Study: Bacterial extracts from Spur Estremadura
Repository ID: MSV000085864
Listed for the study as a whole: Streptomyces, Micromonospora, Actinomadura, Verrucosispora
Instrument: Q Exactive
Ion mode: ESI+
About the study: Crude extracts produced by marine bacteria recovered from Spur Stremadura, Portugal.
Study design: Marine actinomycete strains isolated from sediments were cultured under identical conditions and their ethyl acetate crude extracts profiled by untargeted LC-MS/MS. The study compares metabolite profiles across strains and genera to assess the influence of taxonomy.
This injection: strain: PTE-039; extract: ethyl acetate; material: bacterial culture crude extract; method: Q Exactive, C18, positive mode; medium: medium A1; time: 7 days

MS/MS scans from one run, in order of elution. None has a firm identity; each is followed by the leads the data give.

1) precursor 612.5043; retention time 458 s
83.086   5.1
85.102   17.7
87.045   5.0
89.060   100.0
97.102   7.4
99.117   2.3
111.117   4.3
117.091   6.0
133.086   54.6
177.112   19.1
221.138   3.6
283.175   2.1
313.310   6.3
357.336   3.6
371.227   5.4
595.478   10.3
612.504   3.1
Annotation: Tentatively CCCCCCCCCCCCCCCCOCCOCCOCCOCCOCCOCCOCCOCCO or a related isomer (C32H66O9, [M+NH4]+).
Structure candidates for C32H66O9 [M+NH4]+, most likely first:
CCCCCCCCCCCCCCCCOCCOCCOCCOCCOCCOCCOCCOCCO (54%)
other (46%)
Peak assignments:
612.504: precursor
595.478: C32H67O9+
371.227: C16H35O9+
313.310: C20H41O2+
117.091: C6H13O2+
111.117: C8H15+
97.102: C7H13+
87.045: C4H7O2+
85.102: C6H13+
83.086: C6H11+

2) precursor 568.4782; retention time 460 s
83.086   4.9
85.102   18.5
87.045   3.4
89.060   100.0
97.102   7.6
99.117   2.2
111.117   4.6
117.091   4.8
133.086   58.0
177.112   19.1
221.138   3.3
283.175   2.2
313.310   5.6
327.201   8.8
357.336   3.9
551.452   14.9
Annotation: Tentatively CCCCCCCCCCCCCCCCOCCOCCOCCOCCOCCOCCOCCO or a related isomer (C30H62O8, [M+NH4]+). Class: Organooxygen compounds.
Structure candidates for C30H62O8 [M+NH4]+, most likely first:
CCCCCCCCCCCCCCCCOCCOCCOCCOCCOCCOCCOCCO (70%)
other (30%)
Peak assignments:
551.452: C30H63O8+
327.201: C14H31O8+
117.091: C6H13O2+
111.117: C8H15+
97.102: C7H13+
85.102: C6H13+
83.086: C6H11+

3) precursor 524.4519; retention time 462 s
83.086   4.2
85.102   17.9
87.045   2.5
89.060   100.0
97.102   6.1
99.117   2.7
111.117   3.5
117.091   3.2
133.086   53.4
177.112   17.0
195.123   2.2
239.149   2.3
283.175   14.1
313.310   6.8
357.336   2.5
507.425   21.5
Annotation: Tentatively CCCCCCCCCCCCCCCCOCCOCCOCCOCCOCCOCCO or a related isomer (C28H58O7, [M+NH4]+). Class: Organooxygen compounds.
Structure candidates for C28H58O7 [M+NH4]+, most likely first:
CCCCCCCCCCCCCCCCOCCOCCOCCOCCOCCOCCO (57%)
other (43%)
Peak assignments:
507.425: C28H59O7+
283.175: C12H27O7+
97.102: C7H13+
85.102: C6H13+
83.086: C6H11+

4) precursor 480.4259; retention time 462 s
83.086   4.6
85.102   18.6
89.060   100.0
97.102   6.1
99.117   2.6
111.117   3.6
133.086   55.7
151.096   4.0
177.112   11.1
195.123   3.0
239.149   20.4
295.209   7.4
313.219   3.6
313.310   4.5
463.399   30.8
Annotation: Tentatively 2-[2-[2-[2-(2-hexadecoxyethoxy)ethoxy]ethoxy]ethoxy]ethanol, CCCCCCCCCCCCCCCCOCCOCCOCCOCCOCCO or a related isomer (C26H54O6, [M+NH4]+).
Structure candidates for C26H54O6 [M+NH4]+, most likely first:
2-[2-[2-[2-(2-hexadecoxyethoxy)ethoxy]ethoxy]ethoxy]ethanol, CCCCCCCCCCCCCCCCOCCOCCOCCOCCOCCO (69%)
other (31%)
Peak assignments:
463.399: C26H55O6+
239.149: C10H23O6+
151.096: C6H15O4+
97.102: C7H13+
85.102: C6H13+
83.086: C6H11+

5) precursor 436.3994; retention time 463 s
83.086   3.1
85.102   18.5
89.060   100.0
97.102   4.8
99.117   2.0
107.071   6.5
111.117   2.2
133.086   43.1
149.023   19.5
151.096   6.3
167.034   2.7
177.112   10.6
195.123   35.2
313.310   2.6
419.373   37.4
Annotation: Likely 2-[2-[2-(2-hexadecoxyethoxy)ethoxy]ethoxy]ethanol, CCCCCCCCCCCCCCCCOCCOCCOCCOCCO or a close isomer (C24H50O5, [M+NH4]+). Class: Organooxygen compounds.
Structure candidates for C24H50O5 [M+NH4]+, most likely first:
2-[2-[2-(2-hexadecoxyethoxy)ethoxy]ethoxy]ethanol, CCCCCCCCCCCCCCCCOCCOCCOCCOCCO (72%)
other (28%)
Peak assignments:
419.373: C24H51O5+
195.123: C8H19O5+
151.096: C6H15O4+
107.071: C4H11O3+
97.102: C7H13+
85.102: C6H13+

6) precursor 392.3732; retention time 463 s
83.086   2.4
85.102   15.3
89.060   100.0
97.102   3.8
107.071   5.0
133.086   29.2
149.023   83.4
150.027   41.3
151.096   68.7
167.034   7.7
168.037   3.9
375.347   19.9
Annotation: Likely 2-[2-(2-hexadecoxyethoxy)ethoxy]ethanol, CCCCCCCCCCCCCCCCOCCOCCOCCO or a close isomer (C22H46O4, [M+NH4]+).
Structure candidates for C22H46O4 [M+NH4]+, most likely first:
2-[2-(2-hexadecoxyethoxy)ethoxy]ethanol, CCCCCCCCCCCCCCCCOCCOCCOCCO (71%)
other (29%)
Peak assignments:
375.347: C22H47O4+
151.096: C6H15O4+
107.071: C4H11O3+
85.102: C6H13+

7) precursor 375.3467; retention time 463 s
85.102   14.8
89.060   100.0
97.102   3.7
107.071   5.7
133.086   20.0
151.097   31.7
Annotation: Likely 2-[2-(2-hexadecoxyethoxy)ethoxy]ethanol, CCCCCCCCCCCCCCCCOCCOCCOCCO or a close isomer (C22H46O4, [M+H]+).
Structure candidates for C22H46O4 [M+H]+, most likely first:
2-[2-(2-hexadecoxyethoxy)ethoxy]ethanol, CCCCCCCCCCCCCCCCOCCOCCOCCO (71%)
other (29%)
Peak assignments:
151.097: C6H15O4+
107.071: C4H11O3+
85.102: C6H13+

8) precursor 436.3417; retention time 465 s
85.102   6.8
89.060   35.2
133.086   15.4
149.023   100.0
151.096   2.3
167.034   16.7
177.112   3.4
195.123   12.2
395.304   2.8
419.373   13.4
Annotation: Tentative composition C26H46NO4+.
Structure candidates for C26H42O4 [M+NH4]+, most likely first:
Octyl decyl phthalate, CCCCCCCCCCOC(=O)c1ccccc1C(=O)OCCCCCCCC (10%)
Dinonyl phthalate, CCCCCCCCCOC(=O)c1ccccc1C(=O)OCCCCCCCCC (3%)
other (87%)
Peak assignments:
167.034: C8H7O4+
149.023: C8H5O3+
85.102: C6H13+

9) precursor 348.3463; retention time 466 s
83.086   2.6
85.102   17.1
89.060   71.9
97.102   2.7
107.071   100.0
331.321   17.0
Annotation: Ion C20H46NO3+, likely [M+NH4]+ of C20H42O3; structure open.
Peak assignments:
331.321: C20H43O3+
107.071: C4H11O3+
85.102: C6H13+

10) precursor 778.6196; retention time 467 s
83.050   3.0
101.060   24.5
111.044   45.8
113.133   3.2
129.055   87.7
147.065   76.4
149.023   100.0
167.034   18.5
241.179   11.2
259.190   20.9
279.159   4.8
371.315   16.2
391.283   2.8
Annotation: Tentative composition C46H84NO8+. Another ion of the same compound would help confirm this.
Peak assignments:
371.315: C22H43O4+
279.159: C16H23O4+
259.190: C14H27O4+
241.179: C14H25O3+
167.034: C8H7O4+
149.023: C8H5O3+
147.065: C6H11O4+
129.055: C6H9O3+
111.044: C6H7O2+
101.060: C5H9O2+

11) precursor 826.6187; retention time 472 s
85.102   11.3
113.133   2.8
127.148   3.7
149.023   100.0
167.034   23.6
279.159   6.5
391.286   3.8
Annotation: Tentatively 2-O-(6-methylheptyl) 1-O-nonyl benzene-1,2-dicarboxylate, CCCCCCCCCOC(=O)c1ccccc1C(=O)OCCCCCC(C)C or a related isomer (C25H40O4, [2M+NH4]+). Class: Benzene and substituted derivatives. Another ion of the same compound would help confirm this.
Peak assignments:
279.159: C16H23O4+
167.034: C8H7O4+
149.023: C8H5O3+
85.102: C6H13+

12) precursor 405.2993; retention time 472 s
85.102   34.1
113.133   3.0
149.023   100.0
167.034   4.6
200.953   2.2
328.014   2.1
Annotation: Tentatively 2-O-(6-methylheptyl) 1-O-nonyl benzene-1,2-dicarboxylate, CCCCCCCCCOC(=O)c1ccccc1C(=O)OCCCCCC(C)C or a related isomer (C25H40O4, [M+H]+).
Peak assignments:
167.034: C8H7O4+
149.023: C8H5O3+
85.102: C6H13+

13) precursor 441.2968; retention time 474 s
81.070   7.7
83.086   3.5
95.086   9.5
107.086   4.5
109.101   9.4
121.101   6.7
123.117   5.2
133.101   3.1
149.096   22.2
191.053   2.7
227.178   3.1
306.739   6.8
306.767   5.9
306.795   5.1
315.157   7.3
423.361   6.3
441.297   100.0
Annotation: Ion C26H42NaO4+, likely [M+Na]+ of C26H42O4; structure open.
Structure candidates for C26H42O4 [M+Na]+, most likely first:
CCC1C(=O)C2C3CCC(C(C)CCC(=O)O)C3(C)CCC2C2(C)CCC(O)CC12 (9%)
Maxacalcitol, C=C1C(=CC=C2CCCC3(C)C2CCC3C(C)OCCC(C)(C)O)CC(O)CC1O (6%)
Diisononyl phthalate, CC(C)CCCCCCOC(=O)c1ccccc1C(=O)OCCCCCCC(C)C (3%)
other (82%)
Peak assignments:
441.297: precursor
315.157: C17H24NaO4+
149.096: C10H13O+
133.101: C10H13+
123.117: C9H15+
121.101: C9H13+
109.101: C8H13+
107.086: C8H11+
95.086: C7H11+
83.086: C6H11+
81.070: C6H9+

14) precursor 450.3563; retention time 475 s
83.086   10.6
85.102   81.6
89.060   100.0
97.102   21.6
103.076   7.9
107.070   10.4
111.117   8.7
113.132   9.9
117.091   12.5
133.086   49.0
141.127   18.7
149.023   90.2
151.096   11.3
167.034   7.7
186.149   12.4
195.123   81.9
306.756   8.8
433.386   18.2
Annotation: Tentative composition C27H48NO4+.
Peak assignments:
186.149: C10H20NO2+
167.034: C8H7O4+
151.096: C6H15O4+
149.023: C8H5O3+
141.127: C9H17O+
117.091: C6H13O2+
113.132: C8H17+
111.117: C8H15+
107.070: C4H11O3+
103.076: C5H11O2+
97.102: C7H13+
85.102: C6H13+
83.086: C6H11+

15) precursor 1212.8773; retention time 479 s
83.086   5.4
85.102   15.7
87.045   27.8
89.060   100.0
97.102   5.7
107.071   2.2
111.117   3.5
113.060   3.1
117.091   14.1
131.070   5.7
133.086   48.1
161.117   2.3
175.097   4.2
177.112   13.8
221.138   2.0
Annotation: Ion C60H126NO22+, likely [M+NH4]+ of C60H122O22; structure open.
Structure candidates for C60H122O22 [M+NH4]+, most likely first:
CCCCCCCCCCCCCCCCCCOCCOCCOCCOCCOCCOCCOCCOCCOCCOCCOCCOCCOCCOCCOCCOCCOCCOCCOCCOCCOCCO (42%)
other (58%)
Peak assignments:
177.112: C8H17O4+
175.097: C8H15O4+
133.086: C6H13O3+
131.070: C6H11O3+
117.091: C6H13O2+
97.102: C7H13+
89.060: C4H9O2+
87.045: C4H7O2+
85.102: C6H13+
83.086: C6H11+

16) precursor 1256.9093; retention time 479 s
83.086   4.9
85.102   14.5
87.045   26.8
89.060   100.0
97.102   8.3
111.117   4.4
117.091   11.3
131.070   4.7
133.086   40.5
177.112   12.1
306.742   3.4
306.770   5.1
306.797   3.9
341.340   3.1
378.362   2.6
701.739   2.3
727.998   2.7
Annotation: Ion C62H130NO23+, likely [M+NH4]+ of C62H126O23; structure open.
Structure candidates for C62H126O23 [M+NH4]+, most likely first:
CCCCCCCCCCCCCCCCCCOCCOCCOCCOCCOCCOCCOCCOCCOCCOCCOCCOCCOCCOCCOCCOCCOCCOCCOCCOCCOCCOCCO (41%)
other (59%)
Peak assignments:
177.112: C8H17O4+
133.086: C6H13O3+
131.070: C6H11O3+
117.091: C6H13O2+
111.117: C8H15+
97.102: C7H13+
89.060: C4H9O2+
87.045: C4H7O2+
85.102: C6H13+
83.086: C6H11+

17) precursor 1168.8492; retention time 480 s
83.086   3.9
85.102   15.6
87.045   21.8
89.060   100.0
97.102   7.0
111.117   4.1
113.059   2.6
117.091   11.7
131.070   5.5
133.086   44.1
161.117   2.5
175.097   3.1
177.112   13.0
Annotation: Tentatively CCCCCCCCCCCCCCCCCCOCCOCCOCCOCCOCCOCCOCCOCCOCCOCCOCCOCCOCCOCCOCCOCCOCCOCCOCCOCCO or a related isomer (C58H118O21, [M+NH4]+).
Structure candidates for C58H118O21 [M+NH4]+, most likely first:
CCCCCCCCCCCCCCCCCCOCCOCCOCCOCCOCCOCCOCCOCCOCCOCCOCCOCCOCCOCCOCCOCCOCCOCCOCCOCCO (53%)
other (47%)
Peak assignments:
177.112: C8H17O4+
133.086: C6H13O3+
131.070: C6H11O3+
117.091: C6H13O2+
111.117: C8H15+
97.102: C7H13+
89.060: C4H9O2+
87.045: C4H7O2+
85.102: C6H13+

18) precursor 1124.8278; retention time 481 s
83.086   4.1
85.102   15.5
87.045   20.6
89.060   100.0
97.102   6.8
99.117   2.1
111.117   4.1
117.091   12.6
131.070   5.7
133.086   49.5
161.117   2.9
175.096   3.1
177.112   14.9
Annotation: Tentatively CCCCCCCCCCCCCCCCCCOCCOCCOCCOCCOCCOCCOCCOCCOCCOCCOCCOCCOCCOCCOCCOCCOCCOCCOCCO or a related isomer (C56H114O20, [M+NH4]+).
Structure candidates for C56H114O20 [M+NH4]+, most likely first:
CCCCCCCCCCCCCCCCCCOCCOCCOCCOCCOCCOCCOCCOCCOCCOCCOCCOCCOCCOCCOCCOCCOCCOCCOCCO (41%)
other (59%)
Peak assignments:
177.112: C8H17O4+
133.086: C6H13O3+
131.070: C6H11O3+
117.091: C6H13O2+
111.117: C8H15+
97.102: C7H13+
89.060: C4H9O2+
87.045: C4H7O2+
85.102: C6H13+
83.086: C6H11+

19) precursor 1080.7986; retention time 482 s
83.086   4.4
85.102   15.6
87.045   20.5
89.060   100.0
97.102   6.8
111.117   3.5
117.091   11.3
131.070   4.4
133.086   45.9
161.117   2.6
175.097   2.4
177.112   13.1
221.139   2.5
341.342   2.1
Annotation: Ion C54H114NO19+, likely [M+NH4]+ of C54H110O19; structure open.
Structure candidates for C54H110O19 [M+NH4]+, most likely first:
CCCCCCCCCCCCCCCCCCOCCOCCOCCOCCOCCOCCOCCOCCOCCOCCOCCOCCOCCOCCOCCOCCOCCOCCO (48%)
other (52%)
Peak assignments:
177.112: C8H17O4+
133.086: C6H13O3+
131.070: C6H11O3+
117.091: C6H13O2+
97.102: C7H13+
89.060: C4H9O2+
87.045: C4H7O2+
85.102: C6H13+
83.086: C6H11+

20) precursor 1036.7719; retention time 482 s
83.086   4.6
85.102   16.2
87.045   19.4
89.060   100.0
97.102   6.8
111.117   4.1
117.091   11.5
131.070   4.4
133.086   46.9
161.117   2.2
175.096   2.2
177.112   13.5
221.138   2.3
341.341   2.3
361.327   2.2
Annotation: Ion C52H110NO18+, likely [M+NH4]+ of C52H106O18; structure open.
Structure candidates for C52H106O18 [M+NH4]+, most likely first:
CCCCCCCCCCCCCCCCCCOCCOCCOCCOCCOCCOCCOCCOCCOCCOCCOCCOCCOCCOCCOCCOCCOCCO (48%)
other (52%)
Peak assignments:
177.112: C8H17O4+
133.086: C6H13O3+
131.070: C6H11O3+
117.091: C6H13O2+
111.117: C8H15+
97.102: C7H13+
89.060: C4H9O2+
87.045: C4H7O2+
85.102: C6H13+
83.086: C6H11+

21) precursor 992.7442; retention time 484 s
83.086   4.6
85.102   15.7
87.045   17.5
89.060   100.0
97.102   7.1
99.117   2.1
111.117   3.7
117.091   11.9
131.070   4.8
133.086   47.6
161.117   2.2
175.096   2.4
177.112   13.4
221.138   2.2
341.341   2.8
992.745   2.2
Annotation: Tentatively CCCCCCCCCCCCCCCCCCOCCOCCOCCOCCOCCOCCOCCOCCOCCOCCOCCOCCOCCOCCOCCOCCO or a related isomer (C50H102O17, [M+NH4]+).
Structure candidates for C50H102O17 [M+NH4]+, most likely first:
CCCCCCCCCCCCCCCCCCOCCOCCOCCOCCOCCOCCOCCOCCOCCOCCOCCOCCOCCOCCOCCOCCO (53%)
CC(C)CCCCCCCCCCCCCCCOCCOCCOCCOCCOCCOCCOCCOCCOCCOCCOCCOCCOCCOCCOCCOCCO (4%)
other (43%)
Peak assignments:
992.745: precursor
177.112: C8H17O4+
133.086: C6H13O3+
131.070: C6H11O3+
117.091: C6H13O2+
97.102: C7H13+
89.060: C4H9O2+
87.045: C4H7O2+
85.102: C6H13+
83.086: C6H11+

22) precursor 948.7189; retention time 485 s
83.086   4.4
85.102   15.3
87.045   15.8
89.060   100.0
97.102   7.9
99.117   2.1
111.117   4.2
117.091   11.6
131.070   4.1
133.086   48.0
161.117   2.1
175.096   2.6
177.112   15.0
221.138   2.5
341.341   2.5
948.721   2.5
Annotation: Ion C48H102NO16+, likely [M+NH4]+ of C48H98O16; structure open.
Structure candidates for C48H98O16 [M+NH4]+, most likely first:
CCCCCCCCCCCCCCCCCCOCCOCCOCCOCCOCCOCCOCCOCCOCCOCCOCCOCCOCCOCCOCCO (48%)
other (52%)
Peak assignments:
948.721: precursor
177.112: C8H17O4+
133.086: C6H13O3+
131.070: C6H11O3+
117.091: C6H13O2+
111.117: C8H15+
97.102: C7H13+
89.060: C4H9O2+
87.045: C4H7O2+
85.102: C6H13+
83.086: C6H11+

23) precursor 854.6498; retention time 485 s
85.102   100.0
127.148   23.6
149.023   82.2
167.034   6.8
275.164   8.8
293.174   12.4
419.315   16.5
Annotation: Tentatively Diisononyl phthalate, CC(C)CCCCCCOC(=O)c1ccccc1C(=O)OCCCCCCC(C)C or a related isomer (C26H42O4, [2M+NH4]+). Another ion of the same compound would help confirm this.
Peak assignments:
419.315: C26H43O4+
293.174: C17H25O4+
275.164: C17H23O3+
167.034: C8H7O4+
149.023: C8H5O3+
127.148: C9H19+
85.102: C6H13+

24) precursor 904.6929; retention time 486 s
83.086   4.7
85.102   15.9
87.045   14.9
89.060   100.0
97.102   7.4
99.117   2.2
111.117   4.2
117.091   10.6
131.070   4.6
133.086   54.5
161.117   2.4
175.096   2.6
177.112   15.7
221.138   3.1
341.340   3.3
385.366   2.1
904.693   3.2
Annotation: Ion C46H98NO15+, likely [M+NH4]+ of C46H94O15; structure open.
Structure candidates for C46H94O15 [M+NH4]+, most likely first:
CCCCCCCCCCCCCCCCCCOCCOCCOCCOCCOCCOCCOCCOCCOCCOCCOCCOCCOCCOCCO (48%)
other (52%)
Peak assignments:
904.693: precursor
177.112: C8H17O4+
133.086: C6H13O3+
131.070: C6H11O3+
117.091: C6H13O2+
111.117: C8H15+
97.102: C7H13+
89.060: C4H9O2+
87.045: C4H7O2+
85.102: C6H13+
83.086: C6H11+

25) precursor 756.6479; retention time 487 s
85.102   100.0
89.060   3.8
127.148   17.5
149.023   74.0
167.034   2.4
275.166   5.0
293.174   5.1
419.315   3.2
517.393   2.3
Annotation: Small ions: 127.148 C9H19+, 85.102 C6H13+.
